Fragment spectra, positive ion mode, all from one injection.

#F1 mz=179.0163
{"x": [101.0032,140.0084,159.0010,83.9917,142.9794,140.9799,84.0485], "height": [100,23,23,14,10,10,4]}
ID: Ion formula probably C4H12NaO2S2+. This ion alone may not settle the call. Retention time: 60 s.
Assigned peaks: 101.0032 C2H6NaOS+

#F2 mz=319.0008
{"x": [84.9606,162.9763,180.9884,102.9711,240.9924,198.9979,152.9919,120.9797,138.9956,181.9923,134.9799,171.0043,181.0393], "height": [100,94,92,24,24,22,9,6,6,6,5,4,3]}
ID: Reads as inorganic or metal-containing ion. Retention time: 478 s.

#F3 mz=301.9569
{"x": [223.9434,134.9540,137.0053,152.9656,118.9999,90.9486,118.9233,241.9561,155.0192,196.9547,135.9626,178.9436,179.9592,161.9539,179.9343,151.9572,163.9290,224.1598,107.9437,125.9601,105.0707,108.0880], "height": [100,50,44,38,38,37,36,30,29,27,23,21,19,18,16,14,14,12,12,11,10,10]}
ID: Reads as inorganic or metal-containing ion. A better scan would help confirm this. Retention time: 480 s.

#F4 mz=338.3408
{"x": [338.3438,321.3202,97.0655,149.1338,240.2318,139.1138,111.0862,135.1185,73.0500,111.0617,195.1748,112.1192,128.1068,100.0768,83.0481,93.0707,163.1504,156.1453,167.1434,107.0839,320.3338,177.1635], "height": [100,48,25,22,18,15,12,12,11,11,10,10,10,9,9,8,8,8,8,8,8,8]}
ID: Ion formula probably C22H44NO+. Retention time: 316 s.
Assigned peaks: 338.3438 precursor; 320.3338 C22H42N+; 240.2318 C15H30NO+; 195.1748 C13H23O+; 177.1635 C13H21+; 167.1434 C11H19O+; 149.1338 C11H17+; 135.1185 C10H15+; 128.1068 C7H14NO+; 107.0839 C8H11+; 100.0768 C5H10NO+; 97.0655 C6H9O+; 93.0707 C7H9+; 83.0481 C5H7O+

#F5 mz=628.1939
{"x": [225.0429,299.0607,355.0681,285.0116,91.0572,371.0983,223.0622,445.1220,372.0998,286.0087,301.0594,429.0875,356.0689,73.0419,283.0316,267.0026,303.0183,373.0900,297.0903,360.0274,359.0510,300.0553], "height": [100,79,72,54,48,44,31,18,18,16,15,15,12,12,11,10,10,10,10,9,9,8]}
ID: Reads as siloxane background ion. Retention time: 304 s.

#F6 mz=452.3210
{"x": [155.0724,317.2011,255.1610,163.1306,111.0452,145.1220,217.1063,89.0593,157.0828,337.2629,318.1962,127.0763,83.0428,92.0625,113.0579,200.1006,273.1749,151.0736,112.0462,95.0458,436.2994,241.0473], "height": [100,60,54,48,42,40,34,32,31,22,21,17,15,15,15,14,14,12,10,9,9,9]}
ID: Ion formula probably C22H46NO8+. A better scan would help confirm this. Retention time: 235 s.
Assigned peaks: 217.1063 C10H17O5+; 151.0736 C9H11O2+; 145.1220 C8H17O2+; 127.0763 C7H11O2+; 113.0579 C6H9O2+; 111.0452 C6H7O2+; 89.0593 C4H9O2+

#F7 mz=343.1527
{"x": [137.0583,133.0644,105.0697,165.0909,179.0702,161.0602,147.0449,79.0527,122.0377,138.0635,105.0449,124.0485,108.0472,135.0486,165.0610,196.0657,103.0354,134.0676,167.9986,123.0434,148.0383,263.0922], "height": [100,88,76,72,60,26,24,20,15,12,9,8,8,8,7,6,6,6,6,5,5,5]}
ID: C20H23O5+; most likely C20H22O5 as [M+H]+. No structure assigned. Retention time: 194 s.
Ranked candidates for C20H22O5 [M+H]+: C=CCC1(C(C)Cc2ccc(O)c(OC)c2)C=C2OCOC2=CC1=O, p=0.05; C=CCc1ccc(OC23CC(CC=C)C(=O)C=C2OCO3)c(OC)c1, p=0.04; COc1cc(CC(C)C(C)C(=O)c2ccc3c(c2)OCO3)ccc1O, p=0.03; something else, p=0.88
Assigned peaks: 263.0922 C14H15O5+; 179.0702 C10H11O3+; 165.0909 C10H13O2+; 161.0602 C10H9O2+; 147.0449 C9H7O2+; 137.0583 C8H9O2+; 133.0644 C9H9O+; 105.0697 C8H9+; 79.0527 C6H7+

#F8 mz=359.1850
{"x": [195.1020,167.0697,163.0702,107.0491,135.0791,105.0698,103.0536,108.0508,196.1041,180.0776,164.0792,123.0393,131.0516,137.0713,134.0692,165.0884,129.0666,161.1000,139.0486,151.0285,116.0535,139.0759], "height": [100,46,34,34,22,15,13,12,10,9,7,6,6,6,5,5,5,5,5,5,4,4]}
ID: C21H27O5+; most likely C21H26O5 as [M+H]+. No structure assigned. Retention time: 222 s.
Assigned peaks: 195.1020 C11H15O3+; 167.0697 C9H11O3+; 139.0759 C8H11O2+; 135.0791 C9H11O+; 107.0491 C7H7O+; 105.0698 C8H9+; 103.0536 C8H7+

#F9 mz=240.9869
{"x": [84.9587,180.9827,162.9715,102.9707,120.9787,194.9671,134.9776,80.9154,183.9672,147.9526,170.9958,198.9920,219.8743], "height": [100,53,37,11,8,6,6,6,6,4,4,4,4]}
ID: Reads as inorganic or metal-containing ion. Retention time: 471 s.

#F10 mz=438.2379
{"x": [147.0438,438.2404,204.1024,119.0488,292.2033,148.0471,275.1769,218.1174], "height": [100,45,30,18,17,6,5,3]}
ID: Likely Dicoumaroyl Spermidine, O=C(C=Cc1ccc(O)cc1)NCCCCNCCCNC(=O)C=Cc1ccc(O)cc1 (C25H31N3O4, [M+H]+). Class: Benzene and substituted derivatives. Retention time: 128 s.
Ranked candidates for C25H31N3O4 [M+H]+: Dicoumaroyl Spermidine, O=C(C=Cc1ccc(O)cc1)NCCCCNCCCNC(=O)C=Cc1ccc(O)cc1, p=0.73; O=C1CC(c2ccc(O)cc2)NCCCN(C(=O)C=Cc2ccc(O)cc2)CCCCN1, p=0.07; something else, p=0.20
Assigned peaks: 438.2404 precursor; 204.1024 C12H14NO2+ (piece *CCCNC(=O)C=Cc1ccc(O)cc1); 147.0438 C9H7O2+ coumaroyl acylium; 119.0488 C8H7O+ (piece *C=Cc1ccc(O)cc1)

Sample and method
Mass spectrometer: Maxis II HD Bruker q-TOF
Material: pyridine-3-carboxylic acid
Run type: standard
Dataset: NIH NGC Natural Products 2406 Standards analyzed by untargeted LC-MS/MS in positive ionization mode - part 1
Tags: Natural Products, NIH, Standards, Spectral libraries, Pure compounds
